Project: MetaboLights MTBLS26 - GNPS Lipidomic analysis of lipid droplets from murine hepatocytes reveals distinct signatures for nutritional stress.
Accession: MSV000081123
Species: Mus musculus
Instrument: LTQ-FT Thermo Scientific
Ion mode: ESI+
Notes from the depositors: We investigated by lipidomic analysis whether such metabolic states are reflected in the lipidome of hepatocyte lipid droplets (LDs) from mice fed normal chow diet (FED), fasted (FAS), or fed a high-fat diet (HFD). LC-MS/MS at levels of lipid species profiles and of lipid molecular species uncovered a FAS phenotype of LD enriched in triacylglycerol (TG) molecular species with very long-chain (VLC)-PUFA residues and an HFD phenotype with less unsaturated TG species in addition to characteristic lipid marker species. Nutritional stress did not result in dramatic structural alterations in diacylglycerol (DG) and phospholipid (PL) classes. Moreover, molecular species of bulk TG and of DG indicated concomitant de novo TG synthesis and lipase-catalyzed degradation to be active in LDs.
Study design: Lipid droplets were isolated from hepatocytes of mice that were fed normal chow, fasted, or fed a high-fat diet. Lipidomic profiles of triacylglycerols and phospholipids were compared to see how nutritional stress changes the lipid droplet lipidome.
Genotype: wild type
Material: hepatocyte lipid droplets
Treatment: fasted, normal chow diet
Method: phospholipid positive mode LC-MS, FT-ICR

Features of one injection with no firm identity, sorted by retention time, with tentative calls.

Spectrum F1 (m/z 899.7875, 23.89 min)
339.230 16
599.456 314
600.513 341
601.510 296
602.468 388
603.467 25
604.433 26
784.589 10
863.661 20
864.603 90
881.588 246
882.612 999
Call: Ion formula probably C57H104NO6+. What was isolated is the M+1 isotope of that ion.

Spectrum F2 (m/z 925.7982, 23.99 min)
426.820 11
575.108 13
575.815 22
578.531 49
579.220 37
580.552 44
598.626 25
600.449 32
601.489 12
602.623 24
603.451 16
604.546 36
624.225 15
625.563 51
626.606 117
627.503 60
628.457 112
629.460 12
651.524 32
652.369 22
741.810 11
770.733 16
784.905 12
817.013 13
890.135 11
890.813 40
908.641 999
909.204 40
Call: Ion formula probably C59H106NO6+. What was isolated is the M+1 isotope of that ion.

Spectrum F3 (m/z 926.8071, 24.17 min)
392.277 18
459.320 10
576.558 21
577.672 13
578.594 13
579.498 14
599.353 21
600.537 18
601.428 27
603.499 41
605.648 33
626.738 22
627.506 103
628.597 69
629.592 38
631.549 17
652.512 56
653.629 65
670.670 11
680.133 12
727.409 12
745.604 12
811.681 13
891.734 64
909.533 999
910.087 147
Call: Ion formula probably C59H108NO6+. This scan alone may not settle the call. Some main peaks are unassigned, so the spectrum may be mixed.

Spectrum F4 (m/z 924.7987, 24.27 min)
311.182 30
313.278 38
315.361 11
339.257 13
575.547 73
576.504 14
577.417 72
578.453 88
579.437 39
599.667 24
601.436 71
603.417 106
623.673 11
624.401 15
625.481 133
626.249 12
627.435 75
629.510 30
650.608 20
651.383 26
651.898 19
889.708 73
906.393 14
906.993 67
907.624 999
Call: Ion formula probably C59H106NO6+. Some main peaks are unassigned, so the spectrum may be mixed.

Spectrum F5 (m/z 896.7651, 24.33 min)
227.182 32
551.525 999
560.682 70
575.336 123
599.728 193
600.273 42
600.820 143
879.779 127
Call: Ion formula probably C57H102NO6+. This scan alone may not settle the call. Estimated probability 0.72.

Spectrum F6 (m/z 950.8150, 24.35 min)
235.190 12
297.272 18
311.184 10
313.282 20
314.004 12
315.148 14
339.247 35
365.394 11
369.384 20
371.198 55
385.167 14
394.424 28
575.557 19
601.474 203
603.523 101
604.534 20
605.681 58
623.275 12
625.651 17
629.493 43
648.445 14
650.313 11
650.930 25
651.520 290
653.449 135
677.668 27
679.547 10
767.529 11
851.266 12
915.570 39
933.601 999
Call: Ion formula probably C61H108NO6+. Some main peaks are unassigned, so the spectrum may be mixed.

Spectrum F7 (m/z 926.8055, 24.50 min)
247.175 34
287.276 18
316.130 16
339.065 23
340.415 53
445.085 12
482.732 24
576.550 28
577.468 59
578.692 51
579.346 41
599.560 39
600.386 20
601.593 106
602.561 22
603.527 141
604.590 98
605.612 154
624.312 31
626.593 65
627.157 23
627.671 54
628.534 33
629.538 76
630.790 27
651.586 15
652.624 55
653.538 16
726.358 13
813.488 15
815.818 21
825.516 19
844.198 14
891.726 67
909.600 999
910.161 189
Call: Ion formula probably C59H106NO6+. What was isolated is the M+2 isotope of that ion.

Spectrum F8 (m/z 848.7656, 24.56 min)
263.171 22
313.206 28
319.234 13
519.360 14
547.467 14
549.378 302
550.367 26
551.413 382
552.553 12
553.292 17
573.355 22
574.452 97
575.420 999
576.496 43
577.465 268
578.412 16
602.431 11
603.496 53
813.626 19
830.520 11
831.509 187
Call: Ion formula probably C53H102NO6+. This scan alone may not settle the call. Some main peaks are unassigned, so the spectrum may be mixed.

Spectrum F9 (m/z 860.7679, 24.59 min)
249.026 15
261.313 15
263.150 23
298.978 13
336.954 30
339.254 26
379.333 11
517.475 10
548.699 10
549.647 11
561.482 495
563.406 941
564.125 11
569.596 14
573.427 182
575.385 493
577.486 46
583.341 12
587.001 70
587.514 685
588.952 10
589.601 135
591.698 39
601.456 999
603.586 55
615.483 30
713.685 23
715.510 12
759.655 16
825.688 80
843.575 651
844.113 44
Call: Ion formula probably C54H102NO6+. Some main peaks are unassigned, so the spectrum may be mixed.

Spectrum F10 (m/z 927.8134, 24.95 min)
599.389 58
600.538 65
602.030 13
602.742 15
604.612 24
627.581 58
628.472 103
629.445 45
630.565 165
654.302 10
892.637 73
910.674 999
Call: Ion formula probably C59H108NO6+. What was isolated is the M+1 isotope of that ion.

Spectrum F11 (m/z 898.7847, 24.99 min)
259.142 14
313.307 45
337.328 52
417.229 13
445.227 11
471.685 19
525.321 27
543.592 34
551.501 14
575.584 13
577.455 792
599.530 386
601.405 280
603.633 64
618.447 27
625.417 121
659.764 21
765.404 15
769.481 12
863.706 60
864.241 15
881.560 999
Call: Ion formula probably C57H104NO6+. This scan alone may not settle the call. Some main peaks are unassigned, so the spectrum may be mixed.

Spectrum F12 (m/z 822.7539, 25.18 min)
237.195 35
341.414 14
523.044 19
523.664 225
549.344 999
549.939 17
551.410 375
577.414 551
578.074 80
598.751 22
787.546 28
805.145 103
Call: Ion formula probably C51H100NO6+. This scan alone may not settle the call. Some main peaks are unassigned, so the spectrum may be mixed.

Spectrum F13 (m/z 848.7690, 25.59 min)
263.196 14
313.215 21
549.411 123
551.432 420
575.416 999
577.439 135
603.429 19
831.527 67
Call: Composition C53H102NO6+; not identified further. This scan alone may not settle the call. Some main peaks are unassigned, so the spectrum may be mixed.

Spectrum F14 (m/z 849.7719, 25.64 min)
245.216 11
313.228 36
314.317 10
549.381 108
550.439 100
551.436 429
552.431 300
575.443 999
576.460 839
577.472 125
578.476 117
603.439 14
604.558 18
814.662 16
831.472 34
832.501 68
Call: Ion formula probably C53H102NO6+. What was isolated is the M+1 isotope of that ion.

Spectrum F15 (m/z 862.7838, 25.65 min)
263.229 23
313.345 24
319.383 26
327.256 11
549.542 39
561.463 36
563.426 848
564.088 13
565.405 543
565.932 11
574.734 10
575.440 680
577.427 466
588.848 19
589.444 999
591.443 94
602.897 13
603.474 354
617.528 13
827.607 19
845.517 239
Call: Ion formula probably C54H104NO6+. This scan alone may not settle the call. Some main peaks are unassigned, so the spectrum may be mixed.
